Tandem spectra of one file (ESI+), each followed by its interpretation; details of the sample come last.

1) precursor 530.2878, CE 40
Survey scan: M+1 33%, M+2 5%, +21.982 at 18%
>20%: m/z 389.269, 103.040 [C4H7O3+], 95.086 [C7H11+], 93.071 [C7H9+], 91.055 [C7H7+], 81.071 [C6H9+], 79.055 [C6H7+], 67.055 [C5H7+], 57.034 [C3H5O+]
5-20%: m/z 389.323, 301.790, 269.226, 203.180 [C15H23+], 171.118 [C13H15+], 157.102 [C12H13+], 157.050 [C7H9O4+], 133.102 [C10H13+], 131.086 [C10H11+], 121.102 [C9H13+], 119.086 [C9H11+], 117.071 [C9H9+], 109.102 [C8H13+], 107.086 [C8H11+], 105.071 [C8H9+], 95.050 [C6H7O+], 69.071 [C5H9+], 55.055 [C4H7+], 55.019 [C3H3O+]
Result: The ion is C26H45NO8P+. Likely class: Glycerophospholipids. RT 1.4 min.

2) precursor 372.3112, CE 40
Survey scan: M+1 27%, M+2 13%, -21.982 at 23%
>20%: m/z 354.337, 327.801, 301.780, 243.220, 215.220, 109.102 [C8H13+], 106.066 [C7H8N+], 97.102 [C7H13+], 95.086 [C7H11+], 83.941, 83.087 [C6H11+], 81.071 [C6H9+], 70.884, 69.071 [C5H9+], 57.071 [C4H9+], 55.055 [C4H7+]
Result: The ion is C21H42NO4+. RT 1.4 min.

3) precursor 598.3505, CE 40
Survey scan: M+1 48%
>20%: m/z 184.074 [C5H15NO4P+], 125.000 [C2H6O4P+], 86.097 [C5H12N+]
5-20%: m/z 60.082 [C3H10N+]
<5%: m/z 598.353 [precursor], 301.786, 71.074
Result: Best ion formula, uncertain: C31H53NO8P+. Likely class: Glycerophospholipids. RT 1.4 min.

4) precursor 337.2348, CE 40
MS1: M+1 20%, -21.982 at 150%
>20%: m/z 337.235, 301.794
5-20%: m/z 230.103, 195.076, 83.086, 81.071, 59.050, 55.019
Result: The ion is C18H34NaO4+. This ion alone may not settle the call. RT 1.4 min.

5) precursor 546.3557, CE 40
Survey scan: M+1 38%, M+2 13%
>20%: m/z 184.074 [C5H15NO4P+], 86.097 [C5H12N+]
5-20%: m/z 301.808, 125.000 [C2H6O4P+]
<5%: m/z 446.263, 354.973, 163.143, 62.071, 60.082 [C3H10N+]
Result: Ion C28H53NO7P+, likely [M+H]+ of C28H52NO7P; structure open. Likely class: Glycerophospholipids. RT 1.4 min.

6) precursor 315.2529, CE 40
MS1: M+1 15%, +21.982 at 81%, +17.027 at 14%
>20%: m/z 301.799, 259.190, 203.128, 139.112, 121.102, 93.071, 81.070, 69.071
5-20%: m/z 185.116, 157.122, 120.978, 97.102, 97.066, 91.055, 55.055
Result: [M+H]+ of C18H34O4; best candidate, uncertain: Dibutyl sebacate, CCCCOC(=O)CCCCCCCCC(=O)OCCCC. RT 1.4 min.

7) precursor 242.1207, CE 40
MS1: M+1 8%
>20%: m/z 242.121 [precursor], 106.066 [C7H8N+]
5-20%: m/z 93.058
<5%: m/z 147.085 [C7H15OS+ loss of C5H5NO]
Result: Ion C12H20NO2S+, likely [M+H]+ of C12H19NO2S; structure open. Likely class: Benzene and substituted derivatives. RT 1.4 min.

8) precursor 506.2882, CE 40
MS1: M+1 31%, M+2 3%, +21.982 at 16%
>20%: m/z 365.268, 301.803, 104.108 [C5H14NO+], 103.040 [C4H7O3+], 95.086 [C7H11+], 86.097 [C5H12N+], 67.055 [C5H7+]
5-20%: m/z 184.073 [C5H15NO4P+], 125.000 [C2H6O4P+], 100.061, 93.070 [C7H9+], 91.055 [C7H7+], 81.071 [C6H9+], 60.082 [C3H10N+], 57.034 [C3H5O+], 55.055 [C4H7+]
Result: Best ion formula, uncertain: C24H45NO8P+. RT 1.4 min.

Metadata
Sample origin: Homo sapiens
MS platform: Thermo Q Exactive HF hybrid Orbitrap
Material: A549 cells
Treatment: mock infection (DMEM only)
Strain: A549
Time: 4 days
Title: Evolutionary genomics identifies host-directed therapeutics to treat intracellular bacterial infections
